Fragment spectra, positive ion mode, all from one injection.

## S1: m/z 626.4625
73.0467	56
81.0691	48	C6H9+
87.0442	60	C4H7O2+
102.0912	59	C5H12NO+
123.1163	310	C9H15+
149.0446	114	C5H9O5+
167.0549	99	C5H11O6+
184.0728	47
221.0839	250
222.0850	77
223.0812	138	C8H15O7+
225.0420	153
226.0422	46
227.0406	79
239.0948	208
240.0942	78
241.0918	83	C8H17O8+
281.0495	52
295.1022	98
296.1013	55
297.1004	98
301.0606	64
326.3045	46	C20H40NO2+
366.3364	328	C23H44NO2+
371.1182	75
426.3575	999	C25H48NO4+
452.3727	45	C27H50NO4+
626.4613	341	C35H64NO8+ precursor
Best ion formula, uncertain: C35H64NO8+. RT = 946 s

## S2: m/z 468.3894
71.0855	29
85.1012	26
89.0596	999
104.1069	39
133.0857	882
177.1118	260
184.0730	53
195.1224	73	C8H19O5+
239.1484	68	C10H23O6+
283.1747	686	C12H27O7+
C24H54NO7+; most likely C24H50O7 as [M+NH4]+. No structure assigned. Class: Organooxygen compounds. RT = 947 s.
Ranked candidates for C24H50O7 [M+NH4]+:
  0.38 Hexaethylene glycol monododecyl ether, CCCCCCCCCCCCOCCOCCOCCOCCOCCOCCO
  0.05 CCCCCCCCCCC(C)OCCOCCOCCOCCOCCOCCO (in silico)
  0.57 none of these

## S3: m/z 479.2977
86.0962	46
89.0597	76
95.0855	43	C7H11+
123.1165	53	C9H15+
133.0850	43
167.0546	104	C5H11O6+
169.0520	52
202.1066	91
225.0431	68
226.0424	79
227.0390	52
239.0945	66
240.0956	96
241.0920	102
242.0934	80
296.1049	41
302.0578	90
321.2391	444	C18H34NaO3+
338.2779	220
419.2760	520	C23H40NaO5+
479.2981	999	C25H44NaO7+ precursor
C25H44NaO7+; most likely C25H44O7 as [M+Na]+. No structure assigned. This ion alone may not settle the call. RT = 947 s

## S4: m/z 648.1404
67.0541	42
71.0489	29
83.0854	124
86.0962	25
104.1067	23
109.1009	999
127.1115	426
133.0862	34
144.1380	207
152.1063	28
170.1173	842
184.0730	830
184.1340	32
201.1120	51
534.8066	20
Candidate ion formulas, none certain: C25H30NO19+ 0.88. Assuming C25H30NO19+: assigned ions: 201.1120 C10H17O4+, 170.1173 C9H16NO2+, 127.1115 C8H15O+, 109.1009 C8H13+, 83.0854 C6H11+, 67.0541 C5H7+. RT = 947 s

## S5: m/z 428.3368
57.0696	151	C4H9+
58.0730	41
69.0698	35
71.0852	316	C5H11+
72.0886	60
81.0694	64	C6H9+
85.1008	126	C6H13+
89.0593	209
95.0851	39
97.0643	48	C6H9O+
121.0643	269	C8H9O+
121.1007	214	C9H13+
122.1041	128
133.0856	158
139.1113	432	C9H15O+
140.1148	273
149.0958	48	C10H13O+
157.1216	38
165.0907	235	C10H13O2+
168.1100	34
177.1125	32
185.1171	798	C10H17O3+
186.1205	470
203.1277	999	C10H19O4+
203.1494	31
204.1310	572
209.1169	63	C12H17O3+
271.1544	435
Best ion formula, uncertain: C24H46NO5+. RT = 950 s

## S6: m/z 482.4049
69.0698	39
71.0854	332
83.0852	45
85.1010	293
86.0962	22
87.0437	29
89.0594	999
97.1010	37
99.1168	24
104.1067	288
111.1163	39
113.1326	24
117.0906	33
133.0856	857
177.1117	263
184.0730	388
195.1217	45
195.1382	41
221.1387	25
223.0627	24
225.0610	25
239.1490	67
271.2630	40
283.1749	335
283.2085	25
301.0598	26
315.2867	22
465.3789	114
By mass alone: 133.0856 C6H13O3+, 104.1067 C5H14NO+, 89.0594 C4H9O2+, 85.1010 C6H13+, 71.0854 C5H11+. Commonly read as 133.0856 (polyethylene glycol unit), 104.1067 (choline), 89.0594 (polyethylene glycol unit), though other structures fit. RT = 950 s

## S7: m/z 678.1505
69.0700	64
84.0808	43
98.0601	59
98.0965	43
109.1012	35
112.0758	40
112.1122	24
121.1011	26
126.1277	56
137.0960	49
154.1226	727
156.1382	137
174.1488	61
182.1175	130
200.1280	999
Candidate ion formulas, none certain: C26H32NO20+ 0.67. Assuming C26H32NO20+: fragments: 200.1280 C10H18NO3+, 182.1175 C10H16NO2+, 174.1488 C9H20NO2+, 156.1382 C9H18NO+, 154.1226 C9H16NO+, 137.0960 C9H13O+, 126.1277 C8H16N+, 112.0758 C6H10NO+, 98.0965 C6H12N+, 98.0601 C5H8NO+, 84.0808 C5H10N+, 69.0700 C5H9+. RT = 950 s

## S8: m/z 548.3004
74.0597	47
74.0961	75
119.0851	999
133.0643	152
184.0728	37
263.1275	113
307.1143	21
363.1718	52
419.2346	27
By mass alone: 119.0851 C9H11+, 74.0961 C4H12N+. RT = 951 s

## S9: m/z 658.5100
87.0440	68	C4H7O2+
89.0596	971	C4H9O2+
90.0629	136
131.0700	32
133.0858	999	C6H13O3+
134.0891	215
177.1120	242	C8H17O4+
178.1154	77
221.1387	40
459.2805	79
460.2839	136
C33H72NO11+; most likely C33H68O11 as [M+NH4]+. No structure assigned. Class: Organooxygen compounds. RT = 951 s.
Ranked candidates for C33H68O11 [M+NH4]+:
  0.23 C13-Alcohol-10-ethoxylate, CCCCCCCCCCCCCOCCOCCOCCOCCOCCOCCOCCOCCOCCOCCO
  0.20 CCCCCCCCCCCC(C)OCCOCCOCCOCCOCCOCCOCCOCCOCCOCCO
  0.05 CC(C)CCCCCCCCCCOCCOCCOCCOCCOCCOCCOCCOCCOCCOCCO
  0.52 none of these

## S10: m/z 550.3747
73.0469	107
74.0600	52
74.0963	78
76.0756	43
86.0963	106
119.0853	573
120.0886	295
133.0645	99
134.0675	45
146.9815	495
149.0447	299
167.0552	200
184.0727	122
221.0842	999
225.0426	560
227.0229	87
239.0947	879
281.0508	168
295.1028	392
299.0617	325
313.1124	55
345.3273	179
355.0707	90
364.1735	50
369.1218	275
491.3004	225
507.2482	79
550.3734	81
Precursor loses C3H9N to 491.3004. By mass alone: 119.0853 C9H11+, 86.0963 C5H12N+, 74.0963 C4H12N+, 74.0600 C3H8NO+. RT = 951 s

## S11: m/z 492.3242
251.0466	29
307.1092	204	C16H20O4P+
363.1721	999	C20H28O4P+
419.2343	360	C24H36O4P+
475.2968	84	C28H44O4P+
C28H47NO4P+; most likely C28H43O4P as [M+NH4]+. No structure assigned. RT = 952 s.
Ranked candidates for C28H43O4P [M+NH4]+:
  0.46 bis(2,4-ditert-butylphenyl) hydrogen phosphate, CC(C)(C)c1ccc(OP(=O)(O)Oc2ccc(C(C)(C)C)cc2C(C)(C)C)c(C(C)(C)C)c1
  0.04 bis(2,6-ditert-butylphenyl) hydrogen phosphate, CC(C)(C)c1cccc(C(C)(C)C)c1OP(=O)(O)Oc1c(C(C)(C)C)cccc1C(C)(C)C
  0.50 none of these

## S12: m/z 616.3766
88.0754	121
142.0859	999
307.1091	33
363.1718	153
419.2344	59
Candidate ion formulas, none certain: C35H55NO6P+ 0.73. Top candidate: [M+H]+ of C35H54NO6P. Assuming C35H55NO6P+: assigned ions: 419.2344 C24H36O4P+, 363.1718 C20H28O4P+, 142.0859 C7H12NO2+, 88.0754 C4H10NO+. RT = 952 s

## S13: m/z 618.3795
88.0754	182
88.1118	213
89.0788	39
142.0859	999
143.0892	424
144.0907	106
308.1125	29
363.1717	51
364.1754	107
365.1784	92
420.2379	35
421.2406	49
By mass alone: 142.0859 C7H12NO2+, 88.1118 C5H14N+, 88.0754 C4H10NO+. RT = 952 s

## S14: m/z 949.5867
251.0467	70	C12H12O4P+
307.1093	276	C16H20O4P+
363.1721	999
419.2346	294
475.2972	51
Best ion formula, uncertain: C56H87O8P2+. RT = 952 s.
Ranked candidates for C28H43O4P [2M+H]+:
  0.30 bis(2,4-ditert-butylphenyl) hydrogen phosphate, CC(C)(C)c1ccc(OP(=O)(O)Oc2ccc(C(C)(C)C)cc2C(C)(C)C)c(C(C)(C)C)c1
  0.70 none of these

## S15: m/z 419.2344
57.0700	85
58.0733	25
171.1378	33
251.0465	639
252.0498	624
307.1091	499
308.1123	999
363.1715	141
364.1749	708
Best ion formula, uncertain: C24H36O4P+. May be an in-source fragment. Some main peaks are unassigned, so the spectrum may be mixed. RT = 953 s

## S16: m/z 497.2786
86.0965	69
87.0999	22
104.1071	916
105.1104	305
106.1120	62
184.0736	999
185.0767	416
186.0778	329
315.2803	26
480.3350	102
By mass alone: 104.1071 C5H14NO+, 86.0965 C5H12N+. Commonly read as 104.1071 (choline), though other structures fit. RT = 953 s

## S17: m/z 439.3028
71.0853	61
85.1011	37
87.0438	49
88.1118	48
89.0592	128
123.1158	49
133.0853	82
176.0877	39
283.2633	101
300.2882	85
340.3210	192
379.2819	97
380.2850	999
Ion formula C23H44NaO6+; adduct and structure open. This ion alone may not settle the call. Some main peaks are unassigned, so the spectrum may be mixed. RT = 953 s

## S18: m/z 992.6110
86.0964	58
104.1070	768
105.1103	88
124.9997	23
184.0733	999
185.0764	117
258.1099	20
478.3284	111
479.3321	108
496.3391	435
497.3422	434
By mass alone: 104.1070 C5H14NO+, 86.0964 C5H12N+. Commonly read as 104.1070 (choline), though other structures fit. RT = 954 s

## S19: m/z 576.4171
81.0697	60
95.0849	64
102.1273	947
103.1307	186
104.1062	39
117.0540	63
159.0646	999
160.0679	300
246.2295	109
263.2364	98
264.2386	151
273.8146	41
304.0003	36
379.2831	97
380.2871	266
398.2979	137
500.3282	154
By mass alone: 117.0540 C5H9O3+, 102.1273 C6H16N+, 95.0849 C7H11+, 81.0697 C6H9+. RT = 954 s

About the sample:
Organism: Homo sapiens
MS platform: Orbitrap Eclipse
Study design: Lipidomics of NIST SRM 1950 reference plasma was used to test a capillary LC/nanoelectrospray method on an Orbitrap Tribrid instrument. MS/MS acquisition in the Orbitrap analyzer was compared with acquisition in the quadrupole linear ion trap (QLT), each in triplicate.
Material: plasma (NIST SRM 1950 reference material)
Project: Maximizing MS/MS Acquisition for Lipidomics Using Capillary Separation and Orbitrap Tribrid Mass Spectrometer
